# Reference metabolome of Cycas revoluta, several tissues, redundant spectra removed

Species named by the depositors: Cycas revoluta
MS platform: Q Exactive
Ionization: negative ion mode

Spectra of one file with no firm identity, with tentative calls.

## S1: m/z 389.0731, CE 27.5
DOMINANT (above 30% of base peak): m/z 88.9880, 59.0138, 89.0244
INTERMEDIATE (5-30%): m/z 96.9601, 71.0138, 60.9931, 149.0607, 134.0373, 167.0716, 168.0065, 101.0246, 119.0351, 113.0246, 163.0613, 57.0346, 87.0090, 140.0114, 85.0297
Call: Tentative composition C15H17O12-.
Fragment ions: 168.0065: C7H4O5-•; 167.0716: C9H11O3-; 163.0613: C6H11O5-; 149.0607: C9H9O2-; 134.0373: C8H6O2-•; 119.0351: C4H7O4-; 113.0246: C5H5O3-; 101.0246: C4H5O3-; 89.0244: C3H5O3-; 88.9880: C2HO4-; 87.0090: C3H3O3-; 85.0297: C4H5O2-; 71.0138: C3H3O2-; 60.9931: CHO3-; 59.0138: C2H3O2-; 57.0346: C3H5O-

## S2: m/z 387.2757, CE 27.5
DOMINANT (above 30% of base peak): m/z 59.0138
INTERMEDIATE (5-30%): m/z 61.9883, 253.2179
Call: Tentative composition C21H39O6-.
Fragment ions: 253.2179: C16H29O2- (C5H10O4 lost); 59.0138: C2H3O2-

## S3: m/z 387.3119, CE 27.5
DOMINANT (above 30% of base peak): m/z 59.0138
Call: Likely formula C22H44O5 ([M-H]-, ion C22H43O5-).
Fragment ions: 59.0138: C2H3O2-

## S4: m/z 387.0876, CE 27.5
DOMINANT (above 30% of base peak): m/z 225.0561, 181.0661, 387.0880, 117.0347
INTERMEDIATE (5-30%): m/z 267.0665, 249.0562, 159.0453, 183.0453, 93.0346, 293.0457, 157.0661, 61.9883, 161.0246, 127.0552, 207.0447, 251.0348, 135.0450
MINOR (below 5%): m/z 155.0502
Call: Likely formula C23H16O6 ([M-H]-, ion C23H15O6-).
Structure candidates for C23H16O6 [M-H]-, most likely first: Cc1c(OCC(=O)c2ccc3c(c2)OCO3)ccc2c1oc(=O)c1ccccc12: 0.10; CC(=O)Oc1ccccc1C(=O)C1c2cccc(O)c2C(=O)c2c(O)cccc21: 0.09; ohioensin G, O=C1c2c(O)cc(O)c3c2C2C(Oc4ccccc4C2C1O)c1cccc(O)c1-3: 0.07; ohioensin F, O=C1CC2(O)c3ccccc3OC3c4cc(O)ccc4-c4c(O)cc(O)c1c4C32: 0.03; not listed: 0.71
Fragment ions: 387.0880: precursor; 293.0457: C17H9O5- (C6H6O lost); 267.0665: C16H11O4- (C7H4O2 lost); 249.0562: C16H9O3- (C7H6O3 lost); 225.0561: C14H9O3- (C9H6O3 lost); 183.0453: C12H7O2-; 181.0661: C13H9O-; 161.0246: C9H5O3-; 159.0453: C10H7O2-; 157.0661: C11H9O-; 155.0502: C11H7O-; 135.0450: C8H7O2-; 127.0552: C10H7-; 117.0347: C8H5O-; 93.0346: C6H5O-

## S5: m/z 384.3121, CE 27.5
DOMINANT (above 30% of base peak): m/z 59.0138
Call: Tentative composition C22H42NO4-.
Fragment ions: 59.0138: C2H3O2-

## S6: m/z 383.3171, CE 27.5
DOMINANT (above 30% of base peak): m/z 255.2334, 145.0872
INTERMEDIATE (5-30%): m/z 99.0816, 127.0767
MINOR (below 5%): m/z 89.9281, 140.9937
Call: Likely formula C23H44O4 ([M-H]-, ion C23H43O4-).
Structure candidates for C23H44O4 [M-H]-, most likely first: CCCCCCCCCCCCCCCC(=O)OC(CCCCC)C(=O)O (in silico): 0.06; 5-hexadecanoyloxyheptanoic acid, CCCCCCCCCCCCCCCC(=O)OC(CC)CCCC(=O)O: 0.05; CCCCCCCCCCCCCCCC(=O)OCCCCCCC(=O)O (in silico): 0.03; not listed: 0.86
Fragment ions: 255.2334: C16H31O2- (C7H12O2 lost); 145.0872: C7H13O3-; 127.0767: C7H11O2-; 99.0816: C6H11O-

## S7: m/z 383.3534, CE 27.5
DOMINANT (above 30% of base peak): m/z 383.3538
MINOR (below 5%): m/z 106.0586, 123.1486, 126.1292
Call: Tentative composition C24H47O3-.

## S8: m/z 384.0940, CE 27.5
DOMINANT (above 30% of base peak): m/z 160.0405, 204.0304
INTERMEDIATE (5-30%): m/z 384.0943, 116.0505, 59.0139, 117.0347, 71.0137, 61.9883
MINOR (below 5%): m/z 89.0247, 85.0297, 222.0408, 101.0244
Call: Likely formula C16H19NO10 ([M-H]-, ion C16H18NO10-).
Structure candidates for C16H19NO10 [M-H]-, most likely first: Zeanoside C, O=C(O)CC1(O)C(=O)Nc2c(OC3OC(CO)C(O)C(O)C3O)cccc21: 0.08; O=C(O)CC1(OC2OC(CO)C(O)C(O)C2O)C(=O)Nc2c(O)cccc21 (in silico): 0.04; O=C(O)CC1(O)C(=O)Nc2ccc(OC3OC(CO)C(O)C(O)C3O)cc21: 0.03; not listed: 0.85
Fragment ions: 384.0943: precursor; 204.0304: C10H6NO4- (C6H12O6 lost); 160.0405: C9H6NO2-; 117.0347: C8H5O-; 116.0505: C8H6N-; 89.0247: C3H5O3-; 71.0137: C3H3O2-; 59.0139: C2H3O2-
